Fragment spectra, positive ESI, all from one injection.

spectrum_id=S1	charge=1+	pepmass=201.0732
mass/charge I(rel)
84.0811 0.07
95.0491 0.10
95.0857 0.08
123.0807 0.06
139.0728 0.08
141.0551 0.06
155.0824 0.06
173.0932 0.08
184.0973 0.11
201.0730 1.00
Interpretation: Formula: undetermined. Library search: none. Retention time: 1.0 min.

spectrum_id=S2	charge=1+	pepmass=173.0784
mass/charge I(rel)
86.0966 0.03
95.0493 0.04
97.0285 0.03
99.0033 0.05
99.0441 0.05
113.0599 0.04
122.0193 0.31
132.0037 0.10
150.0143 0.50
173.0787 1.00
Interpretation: Ion formula probably C6H14NaO4+. Retention time: 1.0 min.

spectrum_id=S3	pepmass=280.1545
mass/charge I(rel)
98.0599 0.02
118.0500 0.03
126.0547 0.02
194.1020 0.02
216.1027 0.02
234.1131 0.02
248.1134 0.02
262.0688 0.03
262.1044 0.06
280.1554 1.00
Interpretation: Ion formula probably C15H22NO4+. Estimated probability 0.88. Retention time: 1.0 min.
Peak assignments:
98.0599 = C5H8NO+
118.0500 = C4H8NO3+
126.0547 = C6H8NO2+
216.1027 = C13H14NO2+ loss of C2H8O2
234.1131 = C13H16NO3+ loss of C2H6O
280.1554 = C15H22NO4+ (precursor)

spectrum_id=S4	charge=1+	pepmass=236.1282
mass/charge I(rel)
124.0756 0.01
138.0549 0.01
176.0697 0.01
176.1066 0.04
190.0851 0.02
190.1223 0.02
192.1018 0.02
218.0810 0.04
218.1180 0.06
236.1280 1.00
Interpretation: Ion C13H18NO3+, likely [M+H]+ of C13H17NO3; structure open. Estimated probability 0.70. Retention time: 1.0 min.
Candidates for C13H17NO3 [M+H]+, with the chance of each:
Virosine B, O=C1C=C2CC3C(O)CC2(O1)C1CCCCN31 (8%)
O=C1C=C2CC(O)C3CC2(O1)C1CCCCN31 (4%)
O=C1C=C2C(O)CC3CC2(O1)C1CCCCN31 (3%)
something else (85%)
Peak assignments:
124.0756 = C7H10NO+
138.0549 = C7H8NO2+ loss of C6H10O
176.0697 = C10H10NO2+ loss of C3H8O
176.1066 = C11H14NO+ loss of C2H4O2
190.1223 = C12H16NO+ loss of CH2O2
192.1018 = C11H14NO2+ loss of C2H4O
218.1180 = C13H16NO2+ loss of H2O
236.1280 = C13H18NO3+ (precursor)

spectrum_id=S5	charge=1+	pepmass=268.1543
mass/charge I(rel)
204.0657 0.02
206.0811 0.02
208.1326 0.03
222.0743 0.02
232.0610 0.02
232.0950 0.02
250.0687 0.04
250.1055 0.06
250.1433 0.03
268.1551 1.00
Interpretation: Ion formula C14H22NO4+; adduct and structure open. This ion alone may not settle the call. Retention time: 1.1 min.

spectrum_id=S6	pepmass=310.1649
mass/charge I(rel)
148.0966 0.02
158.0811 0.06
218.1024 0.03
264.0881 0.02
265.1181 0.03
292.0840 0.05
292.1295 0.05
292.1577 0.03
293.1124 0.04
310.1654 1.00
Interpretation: Ion formula probably C16H24NO5+. This ion alone may not settle the call. Estimated probability 0.68. Retention time: 1.1 min.
Peak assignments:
148.0966 = C6H14NO3+
158.0811 = C7H12NO3+
218.1024 = C9H16NO5+ loss of C7H8
310.1654 = C16H24NO5+ (precursor)

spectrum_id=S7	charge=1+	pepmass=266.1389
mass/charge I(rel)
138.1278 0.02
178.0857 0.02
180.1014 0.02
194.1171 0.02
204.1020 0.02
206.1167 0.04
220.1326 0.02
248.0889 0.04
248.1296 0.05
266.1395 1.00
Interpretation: Ion formula C14H20NO4+; adduct and structure open. Estimated probability 0.91. Retention time: 1.2 min.
Peak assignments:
138.1278 = C9H16N+
178.0857 = C10H12NO2+ loss of C4H8O2
180.1014 = C10H14NO2+ loss of C4H6O2
194.1171 = C11H16NO2+ loss of C3H4O2
204.1020 = C12H14NO2+ loss of C2H6O2
206.1167 = C12H16NO2+ loss of C2H4O2
220.1326 = C13H18NO2+ loss of CH2O2
266.1395 = C14H20NO4+ (precursor)

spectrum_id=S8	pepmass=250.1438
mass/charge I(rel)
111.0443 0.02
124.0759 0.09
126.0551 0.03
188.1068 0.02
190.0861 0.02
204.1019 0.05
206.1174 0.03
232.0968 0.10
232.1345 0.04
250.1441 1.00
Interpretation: Ion formula C14H20NO3+; adduct and structure open. Estimated probability 0.99. Retention time: 1.2 min.
Peak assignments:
111.0443 = C6H7O2+
124.0759 = C7H10NO+
126.0551 = C6H8NO2+
188.1068 = C12H14NO+ loss of C2H6O2
190.0861 = C11H12NO2+ loss of C3H8O
204.1019 = C12H14NO2+ loss of C2H6O
206.1174 = C12H16NO2+ loss of C2H4O
250.1441 = C14H20NO3+ (precursor)

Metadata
Source given for the study: environmental samples
Instrument: Q Exactive
This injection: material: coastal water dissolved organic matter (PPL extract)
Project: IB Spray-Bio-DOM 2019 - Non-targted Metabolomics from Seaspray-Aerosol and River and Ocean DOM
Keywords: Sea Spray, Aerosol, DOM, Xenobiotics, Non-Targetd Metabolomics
